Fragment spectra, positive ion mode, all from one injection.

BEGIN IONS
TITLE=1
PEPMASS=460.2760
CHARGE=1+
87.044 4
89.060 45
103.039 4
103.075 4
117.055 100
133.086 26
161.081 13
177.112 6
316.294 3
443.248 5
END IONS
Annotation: [M+NH4]+ of C19H38O11, probably COC(=O)COCCOCCOCCOCCOCCOCCOCCOCCO. Class: Carboxylic acids and derivatives. (p = 0.74). RT 261 s.
Peak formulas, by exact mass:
87.044 = C4H7O2+
89.060 = C4H9O2+ from *CCOCCO
103.039 = C4H7O3+
103.075 = C5H11O2+
117.055 = C5H9O3+
133.086 = C6H13O3+ from *CCOCCOCCO
161.081 = C7H13O4+
177.112 = C8H17O4+ from *CCOCCOCCOCCO
443.248 = C19H39O11+ loss of NH3
Ranked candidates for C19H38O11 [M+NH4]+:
COC(=O)COCCOCCOCCOCCOCCOCCOCCOCCO: 0.74
O=C(O)CCOCCOCCOCCOCCOCCOCCOCCOCCO: 0.05
none of these: 0.21

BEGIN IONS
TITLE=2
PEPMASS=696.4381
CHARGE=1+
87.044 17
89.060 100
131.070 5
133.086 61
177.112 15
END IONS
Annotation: [M+NH4]+ of C30H62O16, probably HO-PEG15-OH, OCCOCCOCCOCCOCCOCCOCCOCCOCCOCCOCCOCCOCCOCCOCCO. Class: Organooxygen compounds. (p = 0.89). RT 283 s.
Peak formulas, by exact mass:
87.044 = C4H7O2+
89.060 = C4H9O2+ from *CCOCCO
131.070 = C6H11O3+
133.086 = C6H13O3+ from *CCOCCOCCO
177.112 = C8H17O4+ from *CCOCCOCCOCCO
Ranked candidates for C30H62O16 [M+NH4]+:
HO-PEG15-OH, OCCOCCOCCOCCOCCOCCOCCOCCOCCOCCOCCOCCOCCOCCOCCO: 0.89
none of these: 0.11

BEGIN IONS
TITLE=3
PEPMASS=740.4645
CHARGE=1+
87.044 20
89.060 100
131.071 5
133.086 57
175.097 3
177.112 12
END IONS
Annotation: [M+NH4]+ of C32H66O17, probably HO-PEG16-OH, OCCOCCOCCOCCOCCOCCOCCOCCOCCOCCOCCOCCOCCOCCOCCOCCO. (p = 0.84). RT 284 s.
Peak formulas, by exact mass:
87.044 = C4H7O2+
89.060 = C4H9O2+ from *CCOCCO
131.071 = C6H11O3+
133.086 = C6H13O3+ from *CCOCCOCCO
177.112 = C8H17O4+ from *CCOCCOCCOCCO
Ranked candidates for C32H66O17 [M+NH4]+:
HO-PEG16-OH, OCCOCCOCCOCCOCCOCCOCCOCCOCCOCCOCCOCCOCCOCCOCCOCCO: 0.84
none of these: 0.16

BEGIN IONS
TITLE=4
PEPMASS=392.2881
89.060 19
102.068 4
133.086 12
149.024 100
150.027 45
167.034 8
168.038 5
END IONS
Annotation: By mass alone: 133.086 C6H13O3+, 89.060 C4H9O2+. Often a marker: 89.060 (polyethylene glycol unit); isomers are possible. RT 291 s.

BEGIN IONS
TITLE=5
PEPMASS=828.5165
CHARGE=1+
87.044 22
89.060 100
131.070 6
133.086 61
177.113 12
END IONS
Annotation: [M+NH4]+ of C36H74O19, probably OCCOCCOCCOCCOCCOCCOCCOCCOCCOCCOCCOCCOCCOCCOCCOCCOCCOCCO. (p = 0.70). RT 303 s.
Peak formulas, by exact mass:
87.044 = C4H7O2+
89.060 = C4H9O2+ from *CCOCCO
131.070 = C6H11O3+
133.086 = C6H13O3+ from *CCOCCOCCO
177.113 = C8H17O4+ from *CCOCCOCCOCCO
Ranked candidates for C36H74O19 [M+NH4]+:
OCCOCCOCCOCCOCCOCCOCCOCCOCCOCCOCCOCCOCCOCCOCCOCCOCCOCCO: 0.70
none of these: 0.30

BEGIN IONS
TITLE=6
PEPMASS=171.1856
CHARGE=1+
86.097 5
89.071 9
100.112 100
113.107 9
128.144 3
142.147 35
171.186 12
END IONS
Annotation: Ion C10H23N2+, likely [M+H]+ of C10H22N2; structure open. (p = 0.87). RT 319 s.
Peak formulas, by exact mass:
86.097 = C5H12N+ loss of C5H11N
100.112 = C6H14N+ loss of C4H9N
113.107 = C6H13N2+ loss of C4H10
171.186 = precursor
Ranked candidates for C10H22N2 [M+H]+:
N,N,N',N'-tetraethylethene-1,2-diamine, CCN(C=CN(CC)CC)CC: 0.17
none of these: 0.83

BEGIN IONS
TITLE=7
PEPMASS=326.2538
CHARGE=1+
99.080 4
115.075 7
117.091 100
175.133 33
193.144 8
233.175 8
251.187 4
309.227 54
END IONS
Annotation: Tentatively PPG (5), CC(O)COC(C)COC(C)COC(C)COC(C)CO or a related isomer (C15H32O6, [M+NH4]+). (p = 0.57). RT 322 s.
Peak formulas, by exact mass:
99.080 = C6H11O+
115.075 = C6H11O2+
117.091 = C6H13O2+
175.133 = C9H19O3+
193.144 = C9H21O4+
233.175 = C12H25O4+ loss of C3H11NO2
309.227 = C15H33O6+ loss of NH3
Ranked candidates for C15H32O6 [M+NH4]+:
PPG (5), CC(O)COC(C)COC(C)COC(C)COC(C)CO: 0.33
OCCCOCCCOCCCOCCCOCCCO: 0.22
CC(O)COCC(C)OCC(C)OCC(C)OCC(C)O (in silico): 0.06
CC(O)COC(C)COCC(C)OCC(C)OCC(C)O: 0.04
CC(O)COCC(C)OC(C)COCC(C)OC(C)CO: 0.03
none of these: 0.32

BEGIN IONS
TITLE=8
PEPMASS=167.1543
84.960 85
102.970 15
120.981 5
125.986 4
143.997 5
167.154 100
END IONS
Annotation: Ion formula probably C10H19N2+. This spectrum alone may not be enough to confirm it. RT 341 s.

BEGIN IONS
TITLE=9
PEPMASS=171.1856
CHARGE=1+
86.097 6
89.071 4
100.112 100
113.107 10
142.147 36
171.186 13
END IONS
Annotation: Ion C10H23N2+, likely [M+H]+ of C10H22N2; structure open. (p = 0.87). RT 344 s.
Peak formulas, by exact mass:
86.097 = C5H12N+ loss of C5H11N
100.112 = C6H14N+ loss of C4H9N
113.107 = C6H13N2+ loss of C4H10
171.186 = precursor
Ranked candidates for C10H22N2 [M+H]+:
N,N,N',N'-tetraethylethene-1,2-diamine, CCN(C=CN(CC)CC)CC: 0.17
none of these: 0.83

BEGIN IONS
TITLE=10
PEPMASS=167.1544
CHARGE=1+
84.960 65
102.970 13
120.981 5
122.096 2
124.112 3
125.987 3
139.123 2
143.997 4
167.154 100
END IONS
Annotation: Ion formula probably C10H19N2+. This spectrum alone may not be enough to confirm it. RT 359 s.

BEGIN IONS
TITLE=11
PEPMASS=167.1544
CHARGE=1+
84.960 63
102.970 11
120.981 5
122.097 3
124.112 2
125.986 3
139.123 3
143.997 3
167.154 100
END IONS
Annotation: Ion formula probably C10H19N2+. This spectrum alone may not be enough to confirm it. RT 365 s.

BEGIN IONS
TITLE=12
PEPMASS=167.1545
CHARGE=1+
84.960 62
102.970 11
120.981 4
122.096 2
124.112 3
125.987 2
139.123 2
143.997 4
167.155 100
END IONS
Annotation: Ion formula probably C10H19N2+. This spectrum alone may not be enough to confirm it. RT 376 s.

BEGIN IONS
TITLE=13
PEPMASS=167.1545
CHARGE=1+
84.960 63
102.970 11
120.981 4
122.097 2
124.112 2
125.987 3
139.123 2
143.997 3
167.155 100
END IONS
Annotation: Ion formula probably C10H19N2+. This spectrum alone may not be enough to confirm it. RT 381 s.

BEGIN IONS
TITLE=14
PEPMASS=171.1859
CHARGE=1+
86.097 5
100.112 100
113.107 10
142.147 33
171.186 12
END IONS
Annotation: Ion C10H23N2+, likely [M+H]+ of C10H22N2; structure open. (p = 0.87). RT 393 s.
Peak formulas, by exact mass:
86.097 = C5H12N+ loss of C5H11N
100.112 = C6H14N+ loss of C4H9N
113.107 = C6H13N2+ loss of C4H10
171.186 = precursor
Ranked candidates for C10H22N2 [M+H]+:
N,N,N',N'-tetraethylethene-1,2-diamine, CCN(C=CN(CC)CC)CC: 0.17
none of these: 0.83

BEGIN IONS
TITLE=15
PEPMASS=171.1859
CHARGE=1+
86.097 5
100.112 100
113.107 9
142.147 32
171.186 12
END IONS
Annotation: Ion C10H23N2+, likely [M+H]+ of C10H22N2; structure open. (p = 0.87). RT 399 s.
Peak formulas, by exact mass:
86.097 = C5H12N+ loss of C5H11N
100.112 = C6H14N+ loss of C4H9N
113.107 = C6H13N2+ loss of C4H10
171.186 = precursor
Ranked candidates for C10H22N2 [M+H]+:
N,N,N',N'-tetraethylethene-1,2-diamine, CCN(C=CN(CC)CC)CC: 0.17
none of these: 0.83

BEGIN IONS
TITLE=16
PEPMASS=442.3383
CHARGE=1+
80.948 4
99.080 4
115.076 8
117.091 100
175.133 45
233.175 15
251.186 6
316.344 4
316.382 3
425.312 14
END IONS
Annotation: [M+NH4]+ of C21H44O8, probably PPG (7), CC(O)COC(C)COC(C)COC(C)COC(C)COC(C)COC(C)CO. (p = 0.76). RT 410 s.
Peak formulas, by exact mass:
115.076 = C6H11O2+
117.091 = C6H13O2+
175.133 = C9H19O3+
233.175 = C12H25O4+
251.186 = C12H27O5+
425.312 = C21H45O8+ loss of NH3
Ranked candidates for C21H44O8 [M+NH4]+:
PPG (7), CC(O)COC(C)COC(C)COC(C)COC(C)COC(C)COC(C)CO: 0.76
CC(O)COCC(C)OCC(C)OCC(C)OCC(C)OCC(C)OCC(C)O: 0.04
none of these: 0.20

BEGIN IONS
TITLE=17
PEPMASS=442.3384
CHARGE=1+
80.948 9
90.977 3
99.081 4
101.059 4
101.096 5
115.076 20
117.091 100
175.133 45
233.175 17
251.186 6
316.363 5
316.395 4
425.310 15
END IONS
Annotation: [M+NH4]+ of C21H44O8, probably PPG (7), CC(O)COC(C)COC(C)COC(C)COC(C)COC(C)COC(C)CO. Class: Organooxygen compounds. (p = 0.75). RT 421 s.
Peak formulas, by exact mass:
99.081 = C6H11O+
101.096 = C6H13O+
115.076 = C6H11O2+
117.091 = C6H13O2+
175.133 = C9H19O3+
233.175 = C12H25O4+
251.186 = C12H27O5+
Ranked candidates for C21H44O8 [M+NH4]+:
PPG (7), CC(O)COC(C)COC(C)COC(C)COC(C)COC(C)COC(C)CO: 0.75
CC(O)COCC(C)OCC(C)OCC(C)OCC(C)OCC(C)OCC(C)O: 0.04
none of these: 0.21

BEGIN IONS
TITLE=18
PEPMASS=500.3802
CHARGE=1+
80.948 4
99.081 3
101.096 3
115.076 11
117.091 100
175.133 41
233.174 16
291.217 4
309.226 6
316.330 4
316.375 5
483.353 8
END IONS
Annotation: [M+NH4]+ of C24H50O9, probably PPG (8), CC(O)COC(C)COC(C)COC(C)COC(C)COC(C)COC(C)COC(C)CO. (p = 0.76). RT 454 s.
Peak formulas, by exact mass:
115.076 = C6H11O2+
117.091 = C6H13O2+
175.133 = C9H19O3+
233.174 = C12H25O4+
483.353 = C24H51O9+ loss of NH3
Ranked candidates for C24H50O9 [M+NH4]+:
PPG (8), CC(O)COC(C)COC(C)COC(C)COC(C)COC(C)COC(C)COC(C)CO: 0.76
OCCCOCCCOCCCOCCCOCCCOCCCOCCCOCCCO: 0.05
CC(O)COC(C)COC(C)COC(C)COCC(C)OCC(C)OCC(C)OCC(C)O: 0.04
none of these: 0.15

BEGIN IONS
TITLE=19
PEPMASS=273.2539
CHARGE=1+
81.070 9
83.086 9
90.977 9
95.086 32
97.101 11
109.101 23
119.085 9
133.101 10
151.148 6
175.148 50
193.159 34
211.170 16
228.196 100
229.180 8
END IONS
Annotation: Neutral losses: C2H7N to 228.196. By mass alone: 151.148 C11H19+, 109.101 C8H13+, 97.101 C7H13+, 95.086 C7H11+, 83.086 C6H11+, 81.070 C6H9+. Candidate ion formulas, none certain: C15H33N2O2+ (score 0.16, explains 66%). RT 477 s.

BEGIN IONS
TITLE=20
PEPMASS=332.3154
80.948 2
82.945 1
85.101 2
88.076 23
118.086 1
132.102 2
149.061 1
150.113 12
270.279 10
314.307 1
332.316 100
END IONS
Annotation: Ion C19H42NO3+, likely [M+H]+ of C19H41NO3; structure open. (p = 0.83). RT 494 s.
Peak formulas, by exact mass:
85.101 = C6H13+
88.076 = C4H10NO+
132.102 = C6H14NO2+
150.113 = C6H16NO3+
270.279 = C17H36NO+ loss of C2H6O2
314.307 = C19H40NO2+ loss of H2O
332.316 = precursor
Ranked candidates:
CCCCCCCCCCCCCN(CCO)CCOCCO as [M+H]+ (in silico): 0.19
tris(2-hydroxyethyl)-tridecylazanium, CCCCCCCCCCCCC[N+](CCO)(CCO)CCO as [M]+: 0.08
none of these: 0.73

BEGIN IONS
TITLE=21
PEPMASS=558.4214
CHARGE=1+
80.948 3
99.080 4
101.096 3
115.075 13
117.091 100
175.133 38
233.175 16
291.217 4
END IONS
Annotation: [M+NH4]+ of C27H56O10; best candidate, uncertain: PPG (9), CC(O)COC(C)COC(C)COC(C)COC(C)COC(C)COC(C)COC(C)COC(C)CO. Class: Organooxygen compounds. (p = 0.67). RT 496 s.
Peak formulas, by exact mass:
115.075 = C6H11O2+
117.091 = C6H13O2+
175.133 = C9H19O3+
233.175 = C12H25O4+
291.217 = C15H31O5+
Ranked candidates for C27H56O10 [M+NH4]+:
PPG (9), CC(O)COC(C)COC(C)COC(C)COC(C)COC(C)COC(C)COC(C)COC(C)CO: 0.67
none of these: 0.33

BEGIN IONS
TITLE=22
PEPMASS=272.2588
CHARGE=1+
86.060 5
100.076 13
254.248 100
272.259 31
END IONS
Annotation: Ion C16H34NO2+, likely [M+H]+ of C16H33NO2; structure open. (p = 0.81). RT 508 s.
Peak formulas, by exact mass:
86.060 = C4H8NO+
100.076 = C5H10NO+
254.248 = C16H32NO+ loss of H2O
272.259 = precursor
Ranked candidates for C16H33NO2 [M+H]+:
CCCCCCCCCCCCN1CCOC(O)C1 (in silico): 0.11
none of these: 0.89

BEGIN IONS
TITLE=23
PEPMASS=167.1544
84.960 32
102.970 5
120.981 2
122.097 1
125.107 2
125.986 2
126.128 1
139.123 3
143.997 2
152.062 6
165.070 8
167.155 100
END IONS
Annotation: Ion formula probably C10H19N2+. This spectrum alone may not be enough to confirm it. RT 529 s.

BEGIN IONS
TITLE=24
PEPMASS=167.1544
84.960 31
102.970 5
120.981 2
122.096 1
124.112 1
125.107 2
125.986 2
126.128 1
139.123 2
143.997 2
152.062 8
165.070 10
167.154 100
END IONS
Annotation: Ion formula probably C10H19N2+. This spectrum alone may not be enough to confirm it. RT 534 s.

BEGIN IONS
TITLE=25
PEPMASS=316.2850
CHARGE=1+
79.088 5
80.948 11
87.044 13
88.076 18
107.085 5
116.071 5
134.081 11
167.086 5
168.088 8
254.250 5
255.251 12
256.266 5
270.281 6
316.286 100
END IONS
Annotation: Ion C18H38NO3+, likely [M+H]+ of C18H37NO3; structure open. RT 539 s.

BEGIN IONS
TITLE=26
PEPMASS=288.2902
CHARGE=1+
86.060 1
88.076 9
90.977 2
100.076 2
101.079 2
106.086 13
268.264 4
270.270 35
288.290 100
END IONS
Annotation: Ion formula probably C17H38NO2+. RT 542 s.

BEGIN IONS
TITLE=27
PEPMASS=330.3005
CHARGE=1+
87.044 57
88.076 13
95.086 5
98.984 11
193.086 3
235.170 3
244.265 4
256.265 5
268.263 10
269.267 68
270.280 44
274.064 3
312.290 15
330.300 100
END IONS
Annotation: Ion formula probably C19H40NO3+. (p = 0.68). RT 558 s.
Peak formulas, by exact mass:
87.044 = C4H7O2+
88.076 = C4H10NO+
95.086 = C7H11+
270.280 = C17H36NO+ loss of C2H4O2
312.290 = C19H38NO2+ loss of H2O
330.300 = precursor
Ranked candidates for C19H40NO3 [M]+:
CCCCCCCCCCCC[N+](C)(CCO)CCOC(C)=O (in silico): 0.10
none of these: 0.90

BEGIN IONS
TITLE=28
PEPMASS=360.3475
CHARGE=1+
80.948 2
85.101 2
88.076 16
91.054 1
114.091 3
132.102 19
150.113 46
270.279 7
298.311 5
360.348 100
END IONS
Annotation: Ion formula probably C21H46NO3+. (p = 0.89). RT 559 s.
Peak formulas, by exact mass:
85.101 = C6H13+
88.076 = C4H10NO+
114.091 = C6H12NO+
132.102 = C6H14NO2+
150.113 = C6H16NO3+
270.279 = C17H36NO+ loss of C4H10O2
298.311 = C19H40NO+ loss of C2H6O2
360.348 = precursor

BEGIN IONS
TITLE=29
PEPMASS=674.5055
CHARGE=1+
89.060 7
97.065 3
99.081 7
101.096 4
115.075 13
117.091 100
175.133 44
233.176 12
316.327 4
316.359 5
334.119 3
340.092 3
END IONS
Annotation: [M+NH4]+ of C33H68O12; best candidate, uncertain: PPG (11), CC(O)COC(C)COC(C)COC(C)COC(C)COC(C)COC(C)COC(C)COC(C)COC(C)COC(C)CO. (p = 0.70). RT 564 s.
Peak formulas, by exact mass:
89.060 = C4H9O2+
99.081 = C6H11O+
115.075 = C6H11O2+
117.091 = C6H13O2+
175.133 = C9H19O3+
233.176 = C12H25O4+
Ranked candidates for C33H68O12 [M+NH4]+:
PPG (11), CC(O)COC(C)COC(C)COC(C)COC(C)COC(C)COC(C)COC(C)COC(C)COC(C)COC(C)CO: 0.70
none of these: 0.30

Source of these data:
Organism: Pseudo-nitzschia cuspidata
Acquired on: Q Exactive
Study design: Cultures of the diatom Pseudo-nitzschia cuspidata treated with jasmonic acid were analysed by LC-MS on a Q Exactive, alongside domoic acid and related standards, blanks and QC runs.
Sample metadata: method: Q Exactive; treatment: jasmonic acid
Project: 220420 PcuspJA EnvMetabOrbi
MassIVE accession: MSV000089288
